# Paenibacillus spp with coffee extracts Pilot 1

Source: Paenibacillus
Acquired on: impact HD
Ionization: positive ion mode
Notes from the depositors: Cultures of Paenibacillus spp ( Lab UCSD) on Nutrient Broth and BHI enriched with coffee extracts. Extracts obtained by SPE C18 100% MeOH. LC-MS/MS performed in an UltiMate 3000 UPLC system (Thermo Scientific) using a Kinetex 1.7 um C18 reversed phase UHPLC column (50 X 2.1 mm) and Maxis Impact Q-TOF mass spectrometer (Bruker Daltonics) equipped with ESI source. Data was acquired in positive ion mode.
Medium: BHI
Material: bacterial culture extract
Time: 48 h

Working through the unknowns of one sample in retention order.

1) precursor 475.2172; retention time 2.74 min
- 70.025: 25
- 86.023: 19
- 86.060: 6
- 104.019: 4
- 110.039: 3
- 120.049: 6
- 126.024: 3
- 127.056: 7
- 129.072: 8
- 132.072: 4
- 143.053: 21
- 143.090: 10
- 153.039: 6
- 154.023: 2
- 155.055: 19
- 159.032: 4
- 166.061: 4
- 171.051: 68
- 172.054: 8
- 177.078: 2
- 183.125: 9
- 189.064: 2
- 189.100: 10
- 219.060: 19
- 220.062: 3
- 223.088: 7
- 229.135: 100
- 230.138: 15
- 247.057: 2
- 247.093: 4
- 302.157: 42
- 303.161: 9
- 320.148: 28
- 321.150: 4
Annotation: Small ions: 86.060 C4H8NO+, 86.023 C3H4NO2+.

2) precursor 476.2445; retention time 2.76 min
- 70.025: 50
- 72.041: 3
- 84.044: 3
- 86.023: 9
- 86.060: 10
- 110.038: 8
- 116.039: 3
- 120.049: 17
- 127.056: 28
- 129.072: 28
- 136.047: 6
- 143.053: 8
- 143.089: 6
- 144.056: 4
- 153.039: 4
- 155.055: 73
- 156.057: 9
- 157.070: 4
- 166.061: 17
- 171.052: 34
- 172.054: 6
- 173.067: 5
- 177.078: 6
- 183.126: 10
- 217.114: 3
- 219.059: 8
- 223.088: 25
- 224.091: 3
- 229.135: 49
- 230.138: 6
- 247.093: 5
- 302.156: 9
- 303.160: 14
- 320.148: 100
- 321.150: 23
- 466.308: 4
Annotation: Small ions: 86.060 C4H8NO+, 86.023 C3H4NO2+.

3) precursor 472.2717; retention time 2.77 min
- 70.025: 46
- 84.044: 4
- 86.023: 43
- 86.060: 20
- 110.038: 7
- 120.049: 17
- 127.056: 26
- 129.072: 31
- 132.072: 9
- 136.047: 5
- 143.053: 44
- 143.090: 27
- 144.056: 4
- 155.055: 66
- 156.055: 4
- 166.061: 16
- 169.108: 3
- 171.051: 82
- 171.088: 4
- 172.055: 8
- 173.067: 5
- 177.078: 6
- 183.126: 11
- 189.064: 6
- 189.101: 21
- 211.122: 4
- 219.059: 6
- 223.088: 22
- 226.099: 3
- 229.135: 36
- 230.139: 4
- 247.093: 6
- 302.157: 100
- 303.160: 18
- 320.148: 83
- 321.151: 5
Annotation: Small ions: 86.060 C4H8NO+, 86.023 C3H4NO2+.

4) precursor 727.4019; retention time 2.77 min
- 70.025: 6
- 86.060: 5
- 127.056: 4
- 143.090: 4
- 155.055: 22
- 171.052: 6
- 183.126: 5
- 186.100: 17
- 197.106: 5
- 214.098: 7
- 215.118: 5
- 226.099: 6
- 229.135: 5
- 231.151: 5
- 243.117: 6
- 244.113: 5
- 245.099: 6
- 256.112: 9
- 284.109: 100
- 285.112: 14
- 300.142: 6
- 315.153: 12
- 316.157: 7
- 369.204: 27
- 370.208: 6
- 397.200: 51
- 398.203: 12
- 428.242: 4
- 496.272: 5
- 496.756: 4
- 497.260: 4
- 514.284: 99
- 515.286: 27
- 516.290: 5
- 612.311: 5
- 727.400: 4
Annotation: Ranked ion formulas (unconfirmed): C36H59N2O13+, score 0.09. Small ions: 86.060 C4H8NO+.

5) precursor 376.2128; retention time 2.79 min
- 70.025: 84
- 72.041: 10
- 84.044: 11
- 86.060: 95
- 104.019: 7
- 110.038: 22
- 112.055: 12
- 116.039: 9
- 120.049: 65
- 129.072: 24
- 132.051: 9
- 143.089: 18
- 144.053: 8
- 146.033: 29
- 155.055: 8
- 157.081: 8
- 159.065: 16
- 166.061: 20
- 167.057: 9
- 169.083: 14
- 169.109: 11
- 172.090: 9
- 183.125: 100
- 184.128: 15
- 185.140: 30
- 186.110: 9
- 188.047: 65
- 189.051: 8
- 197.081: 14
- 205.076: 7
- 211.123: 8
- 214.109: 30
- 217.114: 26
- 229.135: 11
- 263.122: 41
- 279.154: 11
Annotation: Small ions: 86.060 C4H8NO+, 84.044 C4H6NO+.

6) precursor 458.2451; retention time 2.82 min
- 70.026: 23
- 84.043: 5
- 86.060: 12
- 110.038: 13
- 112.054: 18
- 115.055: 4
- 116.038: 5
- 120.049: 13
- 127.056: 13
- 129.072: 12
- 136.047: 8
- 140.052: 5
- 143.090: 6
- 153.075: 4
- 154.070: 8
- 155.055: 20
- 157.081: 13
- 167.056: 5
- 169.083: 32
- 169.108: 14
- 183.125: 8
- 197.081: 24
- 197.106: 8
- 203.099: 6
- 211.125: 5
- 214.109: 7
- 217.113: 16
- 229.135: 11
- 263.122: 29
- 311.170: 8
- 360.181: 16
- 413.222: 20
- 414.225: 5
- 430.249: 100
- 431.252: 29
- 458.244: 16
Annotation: Mass differences fit CO to 430.249, CH3NO to 413.222. Small ions: 169.108 C7H13N4O+, 86.060 C4H8NO+.

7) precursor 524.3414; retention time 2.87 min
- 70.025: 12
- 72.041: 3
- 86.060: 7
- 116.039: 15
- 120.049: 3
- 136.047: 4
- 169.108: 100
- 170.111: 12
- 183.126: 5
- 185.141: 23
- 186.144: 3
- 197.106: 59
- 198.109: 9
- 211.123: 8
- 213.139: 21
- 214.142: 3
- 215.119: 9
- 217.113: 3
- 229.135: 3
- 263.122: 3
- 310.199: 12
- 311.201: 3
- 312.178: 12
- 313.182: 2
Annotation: Small ions: 169.108 C7H13N4O+, 86.060 C4H8NO+.

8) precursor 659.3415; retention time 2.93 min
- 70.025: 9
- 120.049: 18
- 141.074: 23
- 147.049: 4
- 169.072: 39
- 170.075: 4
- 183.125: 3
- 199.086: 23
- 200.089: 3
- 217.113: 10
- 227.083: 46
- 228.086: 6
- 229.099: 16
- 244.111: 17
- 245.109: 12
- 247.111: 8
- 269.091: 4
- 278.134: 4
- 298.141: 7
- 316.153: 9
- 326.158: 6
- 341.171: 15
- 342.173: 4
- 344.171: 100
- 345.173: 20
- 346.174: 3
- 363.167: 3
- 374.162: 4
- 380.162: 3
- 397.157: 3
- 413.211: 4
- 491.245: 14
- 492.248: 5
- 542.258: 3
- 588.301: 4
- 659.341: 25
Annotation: Ion formula probably C32H47N6O9+. The call may need more than this one scan. Confidence 0.65.
Structure candidates for C32H46N6O9 [M+H]+, most likely first: CC(N)C(=O)N1CCCC1C(=O)NC(Cc1ccccc1)C(=O)N1CCCC1C(=O)NC(CCC(=O)O)C(=O)NC(C(=O)O)C(C)C (in silico) (15%); other (85%)
Peak formulas, by exact mass: 169.072 C6H9N4O2+; 199.086 C12H11N2O+; 244.111 C18H14N+; 245.109 C5H17N4O7+; 247.111 C18H15O+; 374.162 C20H24NO6+; 659.341 precursor
